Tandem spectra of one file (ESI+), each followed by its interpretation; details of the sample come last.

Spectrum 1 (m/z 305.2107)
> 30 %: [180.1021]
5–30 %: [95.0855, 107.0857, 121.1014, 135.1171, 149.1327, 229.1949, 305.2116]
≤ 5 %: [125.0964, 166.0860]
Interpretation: Fragment formulas: 229.1949 C17H25+, 149.1327 C11H17+, 135.1171 C10H15+. The ion is C19H29O3+. Some main peaks are unassigned, so the spectrum may be mixed. Observed at 4.7 min.

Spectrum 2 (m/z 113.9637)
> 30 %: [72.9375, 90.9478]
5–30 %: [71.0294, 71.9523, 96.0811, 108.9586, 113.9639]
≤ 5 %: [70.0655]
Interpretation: Reads as iron adduct ion (FeC2H4NO+). (p = 0.97). Observed at 4.7 min.

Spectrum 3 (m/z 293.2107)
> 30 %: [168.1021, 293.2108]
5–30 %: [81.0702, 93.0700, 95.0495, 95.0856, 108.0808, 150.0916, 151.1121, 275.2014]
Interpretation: Fragment formulas: 151.1121 C10H15O+, 81.0702 C6H9+. The ion is C18H29O3+. Some main peaks are unassigned, so the spectrum may be mixed. Observed at 4.7 min.

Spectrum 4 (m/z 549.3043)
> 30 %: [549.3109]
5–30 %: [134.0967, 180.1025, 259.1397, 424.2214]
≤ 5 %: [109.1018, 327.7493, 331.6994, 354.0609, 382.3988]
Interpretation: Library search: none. No formula scored well. Small ions: 134.0967 C9H12N+, 109.1018 C8H13+. Observed at 4.7 min.

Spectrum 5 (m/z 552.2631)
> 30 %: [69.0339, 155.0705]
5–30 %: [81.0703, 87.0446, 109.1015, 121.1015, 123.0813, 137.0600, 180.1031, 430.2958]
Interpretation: Peaks explained: 155.0705 C8H11O3+, 121.1015 C9H13+, 87.0446 C4H7O2+, 69.0339 C4H5O+. Likely CC(O)CC(=O)OC(C)CC(=O)OC(C)CC(=O)OC(C)CC(=O)OC(C)CC(=O)OC(C)CC(=O)O (C24H38O13, [M+NH4]+). (p = 0.75). Observed at 4.7 min.
Chance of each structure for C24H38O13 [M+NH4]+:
CC(O)CC(=O)OC(C)CC(=O)OC(C)CC(=O)OC(C)CC(=O)OC(C)CC(=O)OC(C)CC(=O)O 0.75
something else 0.25

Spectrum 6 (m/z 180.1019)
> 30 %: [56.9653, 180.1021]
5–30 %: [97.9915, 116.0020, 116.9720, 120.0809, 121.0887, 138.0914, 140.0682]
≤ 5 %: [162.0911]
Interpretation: Peaks explained: 138.0914 C8H12NO+, 120.0809 C8H10N+. The ion is C10H14NO2+. Observed at 4.7 min.

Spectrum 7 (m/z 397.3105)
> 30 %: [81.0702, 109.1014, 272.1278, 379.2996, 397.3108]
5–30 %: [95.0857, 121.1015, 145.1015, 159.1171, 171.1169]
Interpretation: Assigned ions: 379.2996 C27H39O+, 109.1014 C8H13+, 95.0857 C7H11+, 81.0702 C6H9+. The ion is C27H41O2+. Class: Steroids and steroid derivatives. (p = 1.00). Observed at 4.7 min.

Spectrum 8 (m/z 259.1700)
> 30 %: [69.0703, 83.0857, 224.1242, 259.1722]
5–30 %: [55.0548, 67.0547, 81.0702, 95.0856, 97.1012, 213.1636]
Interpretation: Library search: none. No formula scored well. Small ions: 97.1012 C7H13+, 95.0856 C7H11+, 83.0857 C6H11+, 81.0702 C6H9+, 69.0703 C5H9+. Observed at 4.7 min.

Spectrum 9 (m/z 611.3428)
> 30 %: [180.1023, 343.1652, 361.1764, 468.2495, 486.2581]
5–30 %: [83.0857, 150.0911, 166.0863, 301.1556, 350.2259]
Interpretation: Main product ions: 468.2495 C26H34N3O5+, 361.1764 C19H25N2O5+, 343.1652 C19H23N2O4+, 180.1023 C10H14NO2+. Ion C33H47N4O7+, likely [M+H]+ of C33H46N4O7; structure open. Class: Tetrapyrroles and derivatives. (p = 0.89). Observed at 4.7 min.

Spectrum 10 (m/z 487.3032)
> 30 %: [487.2967]
5–30 %: [95.0856, 107.0855, 109.1015, 121.1013, 133.1014, 149.0968, 159.1169, 173.1337, 277.1815]
Interpretation: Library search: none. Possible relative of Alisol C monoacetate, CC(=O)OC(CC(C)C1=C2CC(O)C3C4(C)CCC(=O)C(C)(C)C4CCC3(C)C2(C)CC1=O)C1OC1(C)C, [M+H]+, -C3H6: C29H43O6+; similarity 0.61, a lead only. No formula scored well. Small ions: 133.1014 C10H13+, 121.1013 C9H13+, 109.1015 C8H13+, 107.0855 C8H11+, 95.0856 C7H11+. Observed at 4.7 min.

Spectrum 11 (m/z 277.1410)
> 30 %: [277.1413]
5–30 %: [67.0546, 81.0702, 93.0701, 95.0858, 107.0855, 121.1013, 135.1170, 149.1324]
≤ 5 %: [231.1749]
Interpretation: Ion C14H22NaO4+, likely [M+Na]+ of C14H22O4; structure open. (p = 0.88). Observed at 4.8 min.

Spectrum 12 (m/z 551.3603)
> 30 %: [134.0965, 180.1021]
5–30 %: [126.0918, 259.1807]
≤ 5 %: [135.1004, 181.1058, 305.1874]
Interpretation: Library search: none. No formula scored well. Small ions: 134.0965 C9H12N+, 126.0918 C7H12NO+. Observed at 4.8 min.

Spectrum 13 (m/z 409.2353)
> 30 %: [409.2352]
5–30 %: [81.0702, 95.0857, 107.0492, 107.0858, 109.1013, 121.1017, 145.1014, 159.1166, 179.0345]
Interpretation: Fragment formulas: 159.1166 C12H15+, 95.0857 C7H11+. Ion formula probably C24H34NaO4+. (p = 0.55). Observed at 4.8 min.

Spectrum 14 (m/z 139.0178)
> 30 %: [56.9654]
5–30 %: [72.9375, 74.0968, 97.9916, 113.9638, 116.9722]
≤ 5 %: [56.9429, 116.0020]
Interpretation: Reads as inorganic or metal-containing ion. (p = 0.80). Observed at 4.8 min.

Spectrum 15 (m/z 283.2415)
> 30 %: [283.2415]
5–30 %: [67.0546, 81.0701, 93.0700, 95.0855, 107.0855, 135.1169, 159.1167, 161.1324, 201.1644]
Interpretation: Peaks explained: 159.1167 C12H15+, 135.1169 C10H15+, 95.0855 C7H11+, 93.0700 C7H9+, 81.0701 C6H9+, 67.0546 C5H7+. Ion formula probably C21H31+. (p = 0.80). Observed at 4.8 min.
Chance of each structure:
CCC1=CCC2C3CCC4=CCCCC4(C)C3=CCC12C as [M+H]+ 0.14
Allylestrenol, C=CCC1(O)CCC2C3CCC4=CCCCC4C3CCC21C as [M+H-H2O]+ 0.08
CC=C1CCC2C3CCC4=CCCCC4(C)C3=CCC12C as [M+H]+ 0.07
something else 0.71

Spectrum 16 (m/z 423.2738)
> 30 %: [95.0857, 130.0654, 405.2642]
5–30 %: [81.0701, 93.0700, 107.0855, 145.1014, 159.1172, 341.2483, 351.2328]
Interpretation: Ion C24H39O6+, likely [M+H]+ of C24H38O6; structure open. A better scan would help confirm this. (p = 0.87). Observed at 4.8 min.

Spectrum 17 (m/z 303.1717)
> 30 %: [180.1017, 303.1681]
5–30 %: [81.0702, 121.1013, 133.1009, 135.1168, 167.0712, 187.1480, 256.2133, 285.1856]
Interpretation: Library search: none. No formula scored well. Small ions: 167.0712 C9H11O3+, 135.1168 C10H15+, 133.1009 C10H13+, 121.1013 C9H13+, 81.0702 C6H9+. Observed at 4.9 min.

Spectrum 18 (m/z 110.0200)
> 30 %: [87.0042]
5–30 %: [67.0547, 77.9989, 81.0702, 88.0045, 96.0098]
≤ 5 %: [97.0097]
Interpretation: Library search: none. No formula scored well. Observed at 4.9 min.

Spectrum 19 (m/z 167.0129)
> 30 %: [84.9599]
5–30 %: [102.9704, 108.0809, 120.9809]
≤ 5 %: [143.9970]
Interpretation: Reads as inorganic or metal-containing ion. (p = 0.80). Observed at 4.9 min.

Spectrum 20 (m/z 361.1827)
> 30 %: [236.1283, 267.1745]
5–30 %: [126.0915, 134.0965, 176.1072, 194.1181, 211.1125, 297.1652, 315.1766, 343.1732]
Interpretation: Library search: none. No formula scored well. Losses from the precursor: H2O to 343.1732. Small ions: 134.0965 C9H12N+, 126.0915 C7H12NO+. Observed at 4.9 min.

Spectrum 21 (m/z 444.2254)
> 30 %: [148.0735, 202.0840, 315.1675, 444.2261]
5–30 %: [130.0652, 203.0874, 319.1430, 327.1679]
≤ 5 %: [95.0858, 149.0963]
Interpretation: Peaks explained: 315.1675 C16H24N2NaO3+, 202.0840 C10H13NNaO2+, 148.0735 C7H11NNaO+. Ion formula probably C25H31N3NaO3+. Class: Indoles and derivatives. (p = 0.89). Observed at 4.9 min.

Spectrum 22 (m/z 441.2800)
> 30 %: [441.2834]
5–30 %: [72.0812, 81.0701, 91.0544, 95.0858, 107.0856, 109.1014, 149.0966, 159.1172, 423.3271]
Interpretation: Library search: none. Formula candidates: C23H41N2O4S+ (90% of fragment height). Small ions: 159.1172 C12H15+, 149.0966 C10H13O+, 95.0858 C7H11+, 81.0701 C6H9+, 72.0812 C4H10N+. Observed at 4.9 min.

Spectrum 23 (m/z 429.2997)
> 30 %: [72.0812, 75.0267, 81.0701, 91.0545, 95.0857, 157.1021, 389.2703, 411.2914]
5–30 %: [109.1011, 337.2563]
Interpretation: Assigned ions: 389.2703 C24H37O4+, 95.0857 C7H11+, 91.0545 C7H7+, 81.0701 C6H9+. The ion is C27H41O4+. (p = 1.00). Observed at 4.9 min.
Chance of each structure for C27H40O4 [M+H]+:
CC(=O)OC1CC2C3(C)CCCC(C)(C)C3CCC2(C)C2CC=C(C=O)C(C=O)C12C 0.19
C=C1CCC(O)CC1=CC=C1CCCC2(C)C1CCC2C(C)CC1CC(C)(O)C(=O)O1 0.06
something else 0.75

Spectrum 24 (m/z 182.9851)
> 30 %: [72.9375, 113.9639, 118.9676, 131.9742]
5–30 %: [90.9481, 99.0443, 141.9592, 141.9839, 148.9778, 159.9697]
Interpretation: Reads as inorganic or metal-containing ion. (p = 0.80). Observed at 4.9 min.

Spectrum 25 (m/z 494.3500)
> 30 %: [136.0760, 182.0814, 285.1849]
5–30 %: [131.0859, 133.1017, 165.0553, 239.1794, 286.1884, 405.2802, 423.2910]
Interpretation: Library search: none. No formula scored well. Small ions: 136.0760 C8H10NO+, 133.1017 C10H13+, 131.0859 C10H11+. Commonly read as 136.0760 (tyrosine immonium), though other structures fit. Observed at 4.9 min.

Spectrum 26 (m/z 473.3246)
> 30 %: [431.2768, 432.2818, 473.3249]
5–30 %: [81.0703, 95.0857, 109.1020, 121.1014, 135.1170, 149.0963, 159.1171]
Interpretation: Ion C29H45O5+, likely [M+H]+ of C29H44O5; structure open. A better scan would help confirm this. (p = 0.84). Observed at 4.9 min.

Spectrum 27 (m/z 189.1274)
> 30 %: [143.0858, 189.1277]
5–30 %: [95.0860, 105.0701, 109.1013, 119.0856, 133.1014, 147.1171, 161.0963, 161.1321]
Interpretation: The ion is C13H17O+. A better scan would help confirm this. (p = 0.98). Observed at 4.9 min.

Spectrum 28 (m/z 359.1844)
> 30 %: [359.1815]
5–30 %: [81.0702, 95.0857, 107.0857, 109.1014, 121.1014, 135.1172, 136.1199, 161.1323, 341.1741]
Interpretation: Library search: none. No formula scored well. Losses from the precursor: H2O to 341.1741. Small ions: 161.1323 C12H17+, 109.1014 C8H13+, 107.0857 C8H11+, 95.0857 C7H11+, 81.0702 C6H9+. Observed at 5.0 min.

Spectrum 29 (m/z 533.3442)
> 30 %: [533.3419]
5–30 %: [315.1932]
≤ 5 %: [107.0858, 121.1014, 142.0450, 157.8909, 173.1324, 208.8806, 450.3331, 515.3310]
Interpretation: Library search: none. No formula scored well. Small ions: 173.1324 C13H17+, 121.1014 C9H13+, 107.0858 C8H11+. Observed at 5.0 min.

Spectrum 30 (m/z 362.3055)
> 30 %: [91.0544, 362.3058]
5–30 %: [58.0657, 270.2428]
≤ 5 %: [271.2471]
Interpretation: Peaks explained: 270.2428 C16H32NO2+, 91.0544 C7H7+, 58.0657 C3H8N+. Likely C[N+](C)(CCCCCCCCCCCCCC(=O)O)Cc1ccccc1 or a close isomer (C23H40NO2, [M]+). Class: Benzene and substituted derivatives. (p = 0.77). Observed at 5.0 min.
Chance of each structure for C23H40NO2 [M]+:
C[N+](C)(CCCCCCCCCCCCCC(=O)O)Cc1ccccc1 0.77
something else 0.23

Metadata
Organism: Rattus norvegicus
Acquired on: Q Exactive
Study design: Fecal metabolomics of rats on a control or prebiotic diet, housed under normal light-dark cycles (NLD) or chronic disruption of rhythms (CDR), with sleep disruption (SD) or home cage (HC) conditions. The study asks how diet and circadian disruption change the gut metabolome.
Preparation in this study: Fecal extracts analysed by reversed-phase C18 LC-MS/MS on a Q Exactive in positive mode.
Treatment: prebiotic diet
Setting: normal light-dark cycle
Material: feces
Study: ONR Primary - Rat - fecal
Accession: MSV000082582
